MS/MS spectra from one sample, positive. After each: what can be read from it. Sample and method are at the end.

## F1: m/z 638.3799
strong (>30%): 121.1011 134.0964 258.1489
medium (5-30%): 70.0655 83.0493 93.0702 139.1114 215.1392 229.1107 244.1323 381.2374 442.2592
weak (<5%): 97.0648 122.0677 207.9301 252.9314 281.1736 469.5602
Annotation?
Tentative formulas, best first: C36H52N3O7+ (score 0.27, explains 80%). By mass alone: 139.1114 C9H15O+, 134.0964 C9H12N+, 121.1011 C9H13+, 93.0702 C7H9+, 83.0493 C5H7O+, 70.0655 C4H8N+. Eluted at 7.4 min.

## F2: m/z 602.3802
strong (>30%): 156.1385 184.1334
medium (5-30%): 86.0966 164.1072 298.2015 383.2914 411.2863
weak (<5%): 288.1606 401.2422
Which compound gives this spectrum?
Likely the lipid PC 21:0 (C29H58NO8P, [M+Na]+). A better scan would help confirm this. Estimated probability 0.83. Eluted at 7.0 min.
Annotated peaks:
  411.2863: C20H44O6P+
  383.2914: C19H44O5P+
  298.2015: C16H28NO4+
  184.1334: C10H18NO2+
  164.1072: C10H14NO+
  156.1385: C9H18NO+
  86.0966: C5H12N+

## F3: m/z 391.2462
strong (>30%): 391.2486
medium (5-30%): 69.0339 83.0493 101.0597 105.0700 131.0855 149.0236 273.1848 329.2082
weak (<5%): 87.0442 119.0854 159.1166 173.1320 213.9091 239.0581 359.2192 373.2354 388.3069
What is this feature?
Tentative formulas, best first: C21H36NaO5+ (score 0.31, explains 85%). Losses from the precursor: H2O to 373.2354, CH4O to 359.2192. By mass alone: 173.1320 C13H17+, 159.1166 C12H15+, 131.0855 C10H11+, 119.0854 C9H11+, 105.0700 C8H9+, 101.0597 C5H9O2+, 87.0442 C4H7O2+, 83.0493 C5H7O+, 69.0339 C4H5O+. Eluted at 5.2 min.

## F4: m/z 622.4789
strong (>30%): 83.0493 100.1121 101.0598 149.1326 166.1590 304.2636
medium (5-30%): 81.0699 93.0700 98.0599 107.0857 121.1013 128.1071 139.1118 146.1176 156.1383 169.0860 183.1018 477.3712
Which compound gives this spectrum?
Tentative formulas, best first: C35H64N3O6+ (score 0.35, explains 96%). By mass alone: 166.1590 C11H20N+, 156.1383 C9H18NO+, 149.1326 C11H17+, 146.1176 C7H16NO2+, 139.1118 C9H15O+, 128.1071 C7H14NO+, 121.1013 C9H13+, 107.0857 C8H11+, 101.0598 C5H9O2+, 100.1121 C6H14N+, 98.0599 C5H8NO+, 93.0700 C7H9+, 83.0493 C5H7O+, 81.0699 C6H9+. Eluted at 6.0 min.

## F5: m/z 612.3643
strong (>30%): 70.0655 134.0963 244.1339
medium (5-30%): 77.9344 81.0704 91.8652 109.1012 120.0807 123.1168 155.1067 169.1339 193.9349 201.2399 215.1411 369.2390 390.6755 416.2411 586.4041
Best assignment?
Tentative formulas, best first: C34H50N3O7+ (score 0.30, explains 69%). By mass alone: 169.1339 C9H17N2O+, 155.1067 C9H15O2+, 134.0963 C9H12N+, 123.1168 C9H15+, 120.0807 C8H10N+, 109.1012 C8H13+, 81.0704 C6H9+, 70.0655 C4H8N+. Often a marker: 70.0655 (proline immonium); isomers are possible. Eluted at 7.3 min.

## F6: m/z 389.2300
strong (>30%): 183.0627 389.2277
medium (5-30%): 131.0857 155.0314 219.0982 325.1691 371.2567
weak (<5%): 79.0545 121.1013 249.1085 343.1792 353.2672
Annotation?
Likely formula C21H34O5 ([M+Na]+, ion C21H34NaO5+). Estimated probability 0.70. Eluted at 6.1 min.
Annotated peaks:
  389.2277: C21H34NaO5+ (precursor)
  183.0627: C7H12NaO4+
  155.0314: C5H8NaO4+
  131.0857: C10H11+
  121.1013: C9H13+
  79.0545: C6H7+
Structure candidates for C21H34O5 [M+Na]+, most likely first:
  0.17 CC12CCC(O)CC1CCC1C2C(O)CC2(C)C1CCC2(O)C(=O)CO
  0.83 other

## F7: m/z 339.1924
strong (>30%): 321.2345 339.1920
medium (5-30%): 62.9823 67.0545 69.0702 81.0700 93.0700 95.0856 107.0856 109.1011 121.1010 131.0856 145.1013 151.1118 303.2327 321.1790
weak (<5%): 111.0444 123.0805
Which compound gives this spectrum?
Best ion formula, uncertain: C20H28NaO3+. A better scan would help confirm this. Eluted at 6.0 min.

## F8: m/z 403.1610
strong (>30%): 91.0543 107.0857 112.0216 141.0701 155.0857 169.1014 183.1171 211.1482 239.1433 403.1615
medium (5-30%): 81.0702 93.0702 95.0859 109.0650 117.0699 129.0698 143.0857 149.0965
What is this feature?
[M+H]+ of C22H27ClN2OS; best candidate, uncertain: Isoconulothiazole B, CC(=CC(C)CCC(=CCl)Cc1ccccc1)C(=O)NC(C)c1nccs1. Estimated probability 0.59. Eluted at 6.6 min.
Annotated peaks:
  403.1615: C22H28ClN2OS+ (precursor)
  239.1433: C17H19O+
  211.1482: C16H19+
  183.1171: C14H15+
  169.1014: C13H13+
  155.0857: C12H11+
  149.0965: C10H13O+
  143.0857: C11H11+
  141.0701: C11H9+
  129.0698: C10H9+
  117.0699: C9H9+
  112.0216: C5H6NS+
  109.0650: C7H9O+
  107.0857: C8H11+
  95.0859: C7H11+
  93.0702: C7H9+
  91.0543: C7H7+
  81.0702: C6H9+
Structure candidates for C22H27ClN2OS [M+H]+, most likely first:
  0.59 Isoconulothiazole B, CC(=CC(C)CCC(=CCl)Cc1ccccc1)C(=O)NC(C)c1nccs1
  0.41 other

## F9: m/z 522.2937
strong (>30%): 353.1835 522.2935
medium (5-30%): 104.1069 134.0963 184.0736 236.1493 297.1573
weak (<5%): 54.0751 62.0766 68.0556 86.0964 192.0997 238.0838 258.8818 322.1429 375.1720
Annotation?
Tentative formulas, best first: C28H41N3NaO5+ (score 0.10, explains 82%). By mass alone: 134.0963 C9H12N+, 104.1069 C5H14NO+, 86.0964 C5H12N+. Often a marker: 104.1069 (choline); isomers are possible. Eluted at 6.4 min.

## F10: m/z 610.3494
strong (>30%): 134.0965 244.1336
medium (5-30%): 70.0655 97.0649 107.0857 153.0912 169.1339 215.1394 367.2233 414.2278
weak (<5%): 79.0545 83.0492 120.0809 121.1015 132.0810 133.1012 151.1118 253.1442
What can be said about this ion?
Best ion formula, uncertain: C34H48N3O7+. Estimated probability 0.80. Eluted at 6.8 min.
Annotated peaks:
  414.2278: C24H32NO5+
  367.2233: C19H31N2O5+
  244.1336: C15H18NO2+
  215.1394: C10H19N2O3+
  169.1339: C9H17N2O+
  153.0912: C9H13O2+
  151.1118: C10H15O+
  134.0965: C9H12N+
  120.0809: C8H10N+
  107.0857: C8H11+
  97.0649: C6H9O+
  70.0655: C4H8N+

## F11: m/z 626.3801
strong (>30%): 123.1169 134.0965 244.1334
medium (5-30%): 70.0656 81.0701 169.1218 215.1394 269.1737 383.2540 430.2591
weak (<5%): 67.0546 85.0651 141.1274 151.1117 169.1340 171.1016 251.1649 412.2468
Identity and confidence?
Best ion formula, uncertain: C35H52N3O7+. Estimated probability 0.55. Eluted at 7.6 min.
Annotated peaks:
  430.2591: C25H36NO5+
  383.2540: C20H35N2O5+
  244.1334: C15H18NO2+
  215.1394: C10H19N2O3+
  169.1218: C10H17O2+
  134.0965: C9H12N+
  123.1169: C9H15+
  81.0701: C6H9+
  70.0656: C4H8N+

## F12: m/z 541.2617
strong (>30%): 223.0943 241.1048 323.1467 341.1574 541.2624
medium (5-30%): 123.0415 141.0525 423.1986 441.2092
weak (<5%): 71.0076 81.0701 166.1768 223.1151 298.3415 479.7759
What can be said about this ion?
Likely formula C25H42O11 ([M+Na]+, ion C25H42NaO11+). Class: Carboxylic acids and derivatives. Estimated probability 0.89. Eluted at 5.7 min.
Annotated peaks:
  541.2624: C25H42NaO11+ (precursor)
  441.2092: C20H34NaO9+
  423.1986: C20H32NaO8+
  341.1574: C15H26NaO7+
  323.1467: C15H24NaO6+
  241.1048: C10H18NaO5+
  223.0943: C10H16NaO4+
  141.0525: C5H10NaO3+
  123.0415: C5H8NaO2+

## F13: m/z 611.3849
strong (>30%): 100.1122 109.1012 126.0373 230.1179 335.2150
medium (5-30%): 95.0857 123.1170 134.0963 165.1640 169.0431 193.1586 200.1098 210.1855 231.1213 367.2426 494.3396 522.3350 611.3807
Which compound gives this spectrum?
Likely CCCC(CCC(C)C1OC(=O)C(C)NC(=O)C(C(C)CC)N(C)C(=O)C2(C)CSC(=N2)C(C)NC(=O)C1(C)C)OC or a close isomer (C31H54N4O6S, [M+H]+). Estimated probability 0.71. Eluted at 6.7 min.
Annotated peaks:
  611.3807: C31H55N4O6S+ (precursor)
  522.3350: C28H48N3O4S+ (C3H7NO2 lost)
  494.3396: C30H44N3O3+
  367.2426: C20H35N2O2S+
  335.2150: C19H31N2OS+
  230.1179: C14H16NO2+
  210.1855: C13H24NO+
  200.1098: C10H18NOS+
  193.1586: C13H21O+
  169.0431: C7H9N2OS+
  165.1640: C12H21+
  134.0963: C9H12N+
  126.0373: C6H8NS+
  123.1170: C9H15+
  109.1012: C8H13+
  100.1122: C6H14N+
  95.0857: C7H11+
Structure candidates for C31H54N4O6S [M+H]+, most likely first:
  0.71 CCCC(CCC(C)C1OC(=O)C(C)NC(=O)C(C(C)CC)N(C)C(=O)C2(C)CSC(=N2)C(C)NC(=O)C1(C)C)OC
  0.29 other

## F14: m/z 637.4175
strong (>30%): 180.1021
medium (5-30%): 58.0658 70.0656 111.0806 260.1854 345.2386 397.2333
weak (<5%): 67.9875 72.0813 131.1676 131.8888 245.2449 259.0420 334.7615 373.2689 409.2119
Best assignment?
Tentative formulas, best first: C33H57N4O8+ (score 0.21, explains 71%). By mass alone: 111.0806 C7H11O+, 70.0656 C4H8N+. Often a marker: 70.0656 (proline immonium); isomers are possible. Eluted at 7.0 min.

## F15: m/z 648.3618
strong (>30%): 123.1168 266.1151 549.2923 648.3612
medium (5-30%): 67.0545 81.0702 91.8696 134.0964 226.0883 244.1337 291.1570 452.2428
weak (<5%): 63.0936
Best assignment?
By mass alone: 134.0964 C9H12N+, 123.1168 C9H15+, 81.0702 C6H9+, 67.0545 C5H7+. Eluted at 7.6 min.

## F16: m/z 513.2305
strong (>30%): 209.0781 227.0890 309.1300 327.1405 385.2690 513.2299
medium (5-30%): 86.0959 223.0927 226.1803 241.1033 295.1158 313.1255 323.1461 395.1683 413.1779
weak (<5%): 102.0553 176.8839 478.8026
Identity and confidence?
By mass alone: 102.0553 C4H8NO2+. Eluted at 5.1 min.

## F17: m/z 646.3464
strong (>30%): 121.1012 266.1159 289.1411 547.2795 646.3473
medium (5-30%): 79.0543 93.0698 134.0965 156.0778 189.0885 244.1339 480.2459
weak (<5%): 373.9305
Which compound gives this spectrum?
Best ion formula, uncertain: C35H49N3NaO7+. This ion alone may not settle the call. Estimated probability 0.74. Eluted at 7.1 min.
Annotated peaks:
  646.3473: C35H49N3NaO7+ (precursor)
  480.2459: C25H35N3NaO5+
  289.1411: C15H22NaO4+
  266.1159: C15H17NNaO2+
  244.1339: C15H18NO2+
  189.0885: C10H14NaO2+
  134.0965: C9H12N+
  121.1012: C9H13+
  93.0698: C7H9+
  79.0543: C6H7+

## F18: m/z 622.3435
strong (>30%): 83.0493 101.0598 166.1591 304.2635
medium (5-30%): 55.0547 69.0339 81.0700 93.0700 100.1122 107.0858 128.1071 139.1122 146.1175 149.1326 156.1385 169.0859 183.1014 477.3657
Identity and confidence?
Best ion formula, uncertain: C29H52NO13+. Estimated probability 0.80. Eluted at 6.0 min.
Annotated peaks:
  304.2635: C20H34NO+
  183.1014: C10H15O3+
  169.0859: C9H13O3+
  166.1591: C11H20N+
  156.1385: C9H18NO+
  149.1326: C11H17+
  139.1122: C9H15O+
  107.0858: C8H11+
  101.0598: C5H9O2+
  93.0700: C7H9+
  83.0493: C5H7O+
  81.0700: C6H9+
  69.0339: C4H5O+
  55.0547: C4H7+

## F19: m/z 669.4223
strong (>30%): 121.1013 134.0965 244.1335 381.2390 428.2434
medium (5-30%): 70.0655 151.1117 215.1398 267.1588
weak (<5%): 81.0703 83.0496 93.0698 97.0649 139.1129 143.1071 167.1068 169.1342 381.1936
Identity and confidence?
Best ion formula, uncertain: C37H57N4O7+. Estimated probability 0.72. Eluted at 7.1 min.
Annotated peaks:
  428.2434: C25H34NO5+
  381.2390: C20H33N2O5+
  267.1588: C15H23O4+
  244.1335: C15H18NO2+
  215.1398: C10H19N2O3+
  151.1117: C10H15O+
  134.0965: C9H12N+
  121.1013: C9H13+
  93.0698: C7H9+
  70.0655: C4H8N+

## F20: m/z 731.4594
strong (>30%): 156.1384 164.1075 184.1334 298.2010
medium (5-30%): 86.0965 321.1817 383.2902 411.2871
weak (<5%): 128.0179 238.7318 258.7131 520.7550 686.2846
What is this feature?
By mass alone: 164.1075 C10H14NO+, 156.1384 C9H18NO+, 86.0965 C5H12N+. Often a marker: 86.0965 (leucine or isoleucine immonium); isomers are possible. Eluted at 7.0 min.

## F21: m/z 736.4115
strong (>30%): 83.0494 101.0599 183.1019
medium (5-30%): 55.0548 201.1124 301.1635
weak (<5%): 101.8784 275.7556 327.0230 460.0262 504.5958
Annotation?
Best ion formula, uncertain: C35H62NO15+. Estimated probability 0.66. Eluted at 6.7 min.
Annotated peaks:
  201.1124: C10H17O4+
  183.1019: C10H15O3+
  101.0599: C5H9O2+
  83.0494: C5H7O+
  55.0548: C4H7+

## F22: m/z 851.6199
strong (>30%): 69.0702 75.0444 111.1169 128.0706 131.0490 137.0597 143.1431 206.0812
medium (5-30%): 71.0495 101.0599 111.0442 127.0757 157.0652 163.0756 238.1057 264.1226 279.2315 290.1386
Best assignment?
By mass alone: 143.1431 C9H19O+, 128.0706 C6H10NO2+, 127.0757 C7H11O2+, 111.1169 C8H15+, 111.0442 C6H7O2+, 101.0599 C5H9O2+, 75.0444 C3H7O2+, 71.0495 C4H7O+, 69.0702 C5H9+. Eluted at 7.8 min.

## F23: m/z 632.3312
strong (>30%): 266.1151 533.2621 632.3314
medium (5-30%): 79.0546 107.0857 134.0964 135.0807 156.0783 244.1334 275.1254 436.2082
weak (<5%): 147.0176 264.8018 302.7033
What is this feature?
Best ion formula, uncertain: C34H47N3NaO7+. This ion alone may not settle the call. Estimated probability 0.79. Eluted at 6.8 min.
Annotated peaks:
  632.3314: C34H47N3NaO7+ (precursor)
  533.2621: C29H38N2NaO6+ (C5H9NO lost)
  436.2082: C21H30N3O7+
  275.1254: C14H20NaO4+
  266.1151: C15H17NNaO2+
  244.1334: C15H18NO2+
  156.0783: C9H11NNa+
  135.0807: C9H11O+
  134.0964: C9H12N+
  107.0857: C8H11+
  79.0546: C6H7+

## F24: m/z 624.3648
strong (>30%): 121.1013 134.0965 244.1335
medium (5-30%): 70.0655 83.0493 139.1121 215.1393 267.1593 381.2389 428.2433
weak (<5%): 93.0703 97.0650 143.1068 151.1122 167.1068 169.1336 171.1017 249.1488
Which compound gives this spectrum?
Best ion formula, uncertain: C35H50N3O7+. Estimated probability 0.76. Eluted at 7.1 min.
Annotated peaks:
  428.2433: C25H34NO5+
  381.2389: C20H33N2O5+
  267.1593: C15H23O4+
  244.1335: C15H18NO2+
  215.1393: C10H19N2O3+
  139.1121: C9H15O+
  134.0965: C9H12N+
  121.1013: C9H13+
  83.0493: C5H7O+
  70.0655: C4H8N+

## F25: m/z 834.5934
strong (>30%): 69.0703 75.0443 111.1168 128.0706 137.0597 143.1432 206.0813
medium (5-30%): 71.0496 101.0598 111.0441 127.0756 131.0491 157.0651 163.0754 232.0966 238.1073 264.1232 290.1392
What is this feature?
By mass alone: 143.1432 C9H19O+, 128.0706 C6H10NO2+, 127.0756 C7H11O2+, 111.1168 C8H15+, 111.0441 C6H7O2+, 101.0598 C5H9O2+, 75.0443 C3H7O2+, 71.0496 C4H7O+, 69.0703 C5H9+. Eluted at 7.9 min.

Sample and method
Source given for the study: environmental samples
MS platform: Q Exactive
Study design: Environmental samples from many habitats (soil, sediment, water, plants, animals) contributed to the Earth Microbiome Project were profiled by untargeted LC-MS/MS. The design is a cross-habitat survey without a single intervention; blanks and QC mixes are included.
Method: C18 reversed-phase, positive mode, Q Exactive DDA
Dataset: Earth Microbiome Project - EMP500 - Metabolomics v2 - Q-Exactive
